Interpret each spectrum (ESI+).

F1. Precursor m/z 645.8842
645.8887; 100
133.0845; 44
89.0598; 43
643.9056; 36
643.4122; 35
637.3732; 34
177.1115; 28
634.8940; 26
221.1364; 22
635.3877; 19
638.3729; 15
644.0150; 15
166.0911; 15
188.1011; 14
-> By mass alone: 89.0598 C4H9O2+. Commonly read as 89.0598 (polyethylene glycol unit), though other structures fit. Retention 219 s.

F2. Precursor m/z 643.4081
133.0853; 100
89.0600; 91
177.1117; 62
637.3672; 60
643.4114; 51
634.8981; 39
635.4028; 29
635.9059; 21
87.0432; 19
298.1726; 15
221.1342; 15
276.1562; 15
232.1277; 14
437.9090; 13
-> By mass alone: 89.0600 C4H9O2+, 87.0432 C4H7O2+. Commonly read as 89.0600 (polyethylene glycol unit), though other structures fit. Retention 219 s.

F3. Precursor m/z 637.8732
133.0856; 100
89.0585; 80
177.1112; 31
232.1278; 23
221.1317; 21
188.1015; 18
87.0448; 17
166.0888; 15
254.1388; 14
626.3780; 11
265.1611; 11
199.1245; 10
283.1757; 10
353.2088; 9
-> By mass alone: 133.0856 C6H13O3+, 89.0585 C4H9O2+. Commonly read as 133.0856 (polyethylene glycol unit), 89.0585 (polyethylene glycol unit), though other structures fit. Retention 219 s.

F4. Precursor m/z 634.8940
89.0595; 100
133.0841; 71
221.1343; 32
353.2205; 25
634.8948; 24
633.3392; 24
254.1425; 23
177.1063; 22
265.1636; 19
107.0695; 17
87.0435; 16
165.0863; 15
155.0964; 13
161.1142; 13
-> By mass alone: 107.0695 C4H11O3+, 89.0595 C4H9O2+, 87.0435 C4H7O2+. Commonly read as 89.0595 (polyethylene glycol unit), though other structures fit. Retention 220 s.

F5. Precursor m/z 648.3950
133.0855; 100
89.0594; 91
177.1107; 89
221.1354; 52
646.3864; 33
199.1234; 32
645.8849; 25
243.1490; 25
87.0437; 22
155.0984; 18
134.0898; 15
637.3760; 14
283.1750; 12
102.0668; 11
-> Best ion formula, uncertain: C32H58NO12+. This scan alone may not settle the call. Retention 221 s.

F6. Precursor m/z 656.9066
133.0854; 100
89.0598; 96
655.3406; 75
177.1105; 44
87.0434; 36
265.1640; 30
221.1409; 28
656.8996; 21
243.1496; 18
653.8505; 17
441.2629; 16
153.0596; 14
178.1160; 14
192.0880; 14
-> By mass alone: 89.0598 C4H9O2+, 87.0434 C4H7O2+. Commonly read as 89.0598 (polyethylene glycol unit), though other structures fit. Retention 222 s.

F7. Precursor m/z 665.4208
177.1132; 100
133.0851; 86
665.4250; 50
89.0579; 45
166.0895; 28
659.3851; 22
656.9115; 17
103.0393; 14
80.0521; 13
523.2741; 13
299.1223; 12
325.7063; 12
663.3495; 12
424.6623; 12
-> Best ion formula, uncertain: C32H66KO11+. This scan alone may not settle the call. Retention 222 s.

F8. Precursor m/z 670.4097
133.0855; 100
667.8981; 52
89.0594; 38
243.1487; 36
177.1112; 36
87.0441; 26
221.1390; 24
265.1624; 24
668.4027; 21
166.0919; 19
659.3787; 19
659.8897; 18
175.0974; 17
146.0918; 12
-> By mass alone: 89.0594 C4H9O2+, 87.0441 C4H7O2+. Commonly read as 89.0594 (polyethylene glycol unit), though other structures fit. Retention 223 s.

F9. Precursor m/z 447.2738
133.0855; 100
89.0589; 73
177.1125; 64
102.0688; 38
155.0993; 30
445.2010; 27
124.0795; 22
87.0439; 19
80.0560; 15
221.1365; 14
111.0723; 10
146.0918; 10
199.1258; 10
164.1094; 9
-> Best ion formula, uncertain: C26H39O6+. This scan alone may not settle the call. Retention 223 s.

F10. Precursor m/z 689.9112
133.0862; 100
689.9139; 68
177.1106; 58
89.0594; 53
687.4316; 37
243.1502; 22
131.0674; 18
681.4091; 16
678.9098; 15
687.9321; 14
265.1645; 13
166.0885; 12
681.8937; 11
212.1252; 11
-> By mass alone: 133.0862 C6H13O3+, 89.0594 C4H9O2+. Commonly read as 133.0862 (polyethylene glycol unit), 89.0594 (polyethylene glycol unit), though other structures fit. Retention 223 s.

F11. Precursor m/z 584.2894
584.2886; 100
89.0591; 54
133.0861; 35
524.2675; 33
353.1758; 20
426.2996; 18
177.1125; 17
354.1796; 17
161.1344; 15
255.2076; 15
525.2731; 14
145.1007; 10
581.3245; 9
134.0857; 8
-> Mass differences fit C2H4O2 to 524.2675. By mass alone: 145.1007 C11H13+, 133.0861 C6H13O3+, 89.0591 C4H9O2+. Commonly read as 133.0861 (polyethylene glycol unit), 89.0591 (polyethylene glycol unit), though other structures fit. Retention 224 s.

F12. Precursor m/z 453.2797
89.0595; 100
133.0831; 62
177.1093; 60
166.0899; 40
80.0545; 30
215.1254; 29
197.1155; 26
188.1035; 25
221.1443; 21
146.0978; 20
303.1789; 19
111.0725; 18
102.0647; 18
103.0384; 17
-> By mass alone: 103.0384 C4H7O3+, 102.0647 C3H8N3O+, 89.0595 C4H9O2+. Commonly read as 89.0595 (polyethylene glycol unit), though other structures fit. Retention 224 s.

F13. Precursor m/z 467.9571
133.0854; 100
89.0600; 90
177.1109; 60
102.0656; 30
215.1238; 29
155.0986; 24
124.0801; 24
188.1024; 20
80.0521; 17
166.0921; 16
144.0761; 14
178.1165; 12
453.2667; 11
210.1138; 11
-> By mass alone: 89.0600 C4H9O2+. Commonly read as 89.0600 (polyethylene glycol unit), though other structures fit. Retention 224 s.

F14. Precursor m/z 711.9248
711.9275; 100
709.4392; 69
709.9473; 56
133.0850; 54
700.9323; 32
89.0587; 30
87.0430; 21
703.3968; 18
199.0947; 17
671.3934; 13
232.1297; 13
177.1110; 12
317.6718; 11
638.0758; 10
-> By mass alone: 89.0587 C4H9O2+, 87.0430 C4H7O2+. Commonly read as 89.0587 (polyethylene glycol unit), though other structures fit. Retention 224 s.

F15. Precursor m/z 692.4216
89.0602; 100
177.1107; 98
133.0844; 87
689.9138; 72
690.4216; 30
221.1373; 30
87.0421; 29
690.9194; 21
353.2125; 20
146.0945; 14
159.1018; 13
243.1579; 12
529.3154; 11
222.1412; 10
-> Fragments: 243.1579 C13H23O4+, 221.1373 C10H21O5+, 177.1107 C8H17O4+, 159.1018 C8H15O3+, 133.0844 C6H13O3+, 89.0602 C4H9O2+. Best ion formula, uncertain: C34H62NO13+. Retention 225 s.

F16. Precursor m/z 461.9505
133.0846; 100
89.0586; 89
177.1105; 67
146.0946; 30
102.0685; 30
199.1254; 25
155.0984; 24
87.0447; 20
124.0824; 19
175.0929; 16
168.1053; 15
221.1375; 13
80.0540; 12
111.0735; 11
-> By mass alone: 89.0586 C4H9O2+. Commonly read as 89.0586 (polyethylene glycol unit), though other structures fit. Retention 225 s.

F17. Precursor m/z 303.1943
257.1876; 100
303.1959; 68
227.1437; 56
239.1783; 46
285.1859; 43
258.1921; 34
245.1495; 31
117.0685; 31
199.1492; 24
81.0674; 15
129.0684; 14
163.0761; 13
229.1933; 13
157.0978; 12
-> Mass differences fit CH2O2 to 257.1876, CH2O2 + H2O to 239.1783, C2H2O3 to 229.1933. Assigned ions: 257.1876 C18H25O+, 239.1783 C18H23+, 229.1933 C17H25+, 129.0684 C10H9+, 117.0685 C9H9+. The ion is C19H27O3+. Retention 225 s.

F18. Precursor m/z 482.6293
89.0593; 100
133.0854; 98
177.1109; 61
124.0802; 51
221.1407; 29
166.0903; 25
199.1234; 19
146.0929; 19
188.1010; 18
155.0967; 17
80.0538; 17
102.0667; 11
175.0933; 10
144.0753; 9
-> By mass alone: 144.0753 C5H10N3O2+, 89.0593 C4H9O2+. Commonly read as 89.0593 (polyethylene glycol unit), though other structures fit. Retention 225 s.

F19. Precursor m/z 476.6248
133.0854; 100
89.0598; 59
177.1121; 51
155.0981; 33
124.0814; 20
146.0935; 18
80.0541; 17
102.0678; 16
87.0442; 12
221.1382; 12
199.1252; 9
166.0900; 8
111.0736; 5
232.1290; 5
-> By mass alone: 89.0598 C4H9O2+, 87.0442 C4H7O2+. Commonly read as 89.0598 (polyethylene glycol unit), though other structures fit. Retention 225 s.

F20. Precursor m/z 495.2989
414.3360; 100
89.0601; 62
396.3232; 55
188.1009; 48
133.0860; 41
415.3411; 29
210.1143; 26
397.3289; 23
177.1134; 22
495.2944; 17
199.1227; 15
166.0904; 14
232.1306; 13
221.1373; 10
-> By mass alone: 133.0860 C6H13O3+, 89.0601 C4H9O2+. Commonly read as 133.0860 (polyethylene glycol unit), 89.0601 (polyethylene glycol unit), though other structures fit. Retention 226 s.

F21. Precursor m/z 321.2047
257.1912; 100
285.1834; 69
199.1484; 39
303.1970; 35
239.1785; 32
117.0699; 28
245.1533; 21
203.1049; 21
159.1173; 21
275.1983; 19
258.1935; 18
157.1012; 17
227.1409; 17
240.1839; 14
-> Mass differences fit 2 H2O to 285.1834, CH2O2 to 275.1983. Best ion formula, uncertain: C19H29O4+. This ion alone may not settle the call. Retention 226 s.

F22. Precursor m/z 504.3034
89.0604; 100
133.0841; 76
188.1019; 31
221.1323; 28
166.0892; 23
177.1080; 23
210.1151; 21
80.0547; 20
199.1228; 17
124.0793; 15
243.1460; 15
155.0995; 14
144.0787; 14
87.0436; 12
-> The ion is C21H46NO12+. This scan alone may not settle the call. Some main peaks are unassigned, so the spectrum may be mixed. Retention 227 s.

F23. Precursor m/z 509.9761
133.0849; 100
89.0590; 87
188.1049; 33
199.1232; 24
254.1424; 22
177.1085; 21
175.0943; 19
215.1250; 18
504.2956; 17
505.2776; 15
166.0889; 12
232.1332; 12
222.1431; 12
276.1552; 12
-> By mass alone: 89.0590 C4H9O2+. Commonly read as 89.0590 (polyethylene glycol unit), though other structures fit. Retention 227 s.

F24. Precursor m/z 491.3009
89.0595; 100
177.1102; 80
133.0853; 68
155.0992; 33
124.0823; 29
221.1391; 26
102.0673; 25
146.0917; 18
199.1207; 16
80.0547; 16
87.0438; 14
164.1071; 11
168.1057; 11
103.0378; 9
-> Best ion formula, uncertain: C28H43O7+. This scan alone may not settle the call. Retention 228 s.

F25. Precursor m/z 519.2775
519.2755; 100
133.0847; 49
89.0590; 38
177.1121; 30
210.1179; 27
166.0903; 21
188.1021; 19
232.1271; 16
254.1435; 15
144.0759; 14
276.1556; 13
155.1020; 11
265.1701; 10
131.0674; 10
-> Best ion formula, uncertain: C25H43O11+. This scan alone may not settle the call. Retention 228 s.

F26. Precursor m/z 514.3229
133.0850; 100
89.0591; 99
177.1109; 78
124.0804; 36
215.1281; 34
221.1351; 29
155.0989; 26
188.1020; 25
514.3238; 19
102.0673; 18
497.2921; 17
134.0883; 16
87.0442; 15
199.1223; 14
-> Mass differences fit NH3 to 497.2921. Assigned ions: 133.0850 C6H13O3+, 89.0591 C4H9O2+. Likely formula C23H44O11 ([M+NH4]+, ion C23H48NO11+). Retention 228 s.
Candidates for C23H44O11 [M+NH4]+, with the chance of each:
- O=C(O)CCCCCCCC(=O)OCCOCCOCCOCCOCCOCCOCCO (in silico) (0.18)
- not listed (0.82)

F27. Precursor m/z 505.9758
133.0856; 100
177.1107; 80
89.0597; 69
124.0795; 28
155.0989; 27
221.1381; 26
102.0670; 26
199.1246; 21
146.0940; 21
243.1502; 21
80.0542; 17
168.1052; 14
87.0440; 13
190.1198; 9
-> By mass alone: 133.0856 C6H13O3+, 89.0597 C4H9O2+, 87.0440 C4H7O2+. Commonly read as 133.0856 (polyethylene glycol unit), 89.0597 (polyethylene glycol unit), though other structures fit. Retention 229 s.

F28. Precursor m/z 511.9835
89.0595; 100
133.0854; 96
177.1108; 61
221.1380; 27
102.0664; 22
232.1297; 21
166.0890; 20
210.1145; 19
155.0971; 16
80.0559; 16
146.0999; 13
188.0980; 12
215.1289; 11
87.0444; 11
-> By mass alone: 89.0595 C4H9O2+, 87.0444 C4H7O2+. Commonly read as 89.0595 (polyethylene glycol unit), though other structures fit. Retention 229 s.

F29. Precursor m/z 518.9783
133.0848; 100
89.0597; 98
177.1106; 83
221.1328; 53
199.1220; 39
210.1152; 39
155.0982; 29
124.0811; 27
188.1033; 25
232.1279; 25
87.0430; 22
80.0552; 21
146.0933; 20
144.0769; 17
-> By mass alone: 89.0597 C4H9O2+, 87.0430 C4H7O2+. Commonly read as 89.0597 (polyethylene glycol unit), though other structures fit. Retention 229 s.

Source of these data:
Source: Homo sapiens
MS platform: maXis
Study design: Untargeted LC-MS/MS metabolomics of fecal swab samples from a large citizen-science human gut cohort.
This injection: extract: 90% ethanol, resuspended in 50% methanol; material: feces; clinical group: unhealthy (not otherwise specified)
Dataset: AmericanGut3K dataset
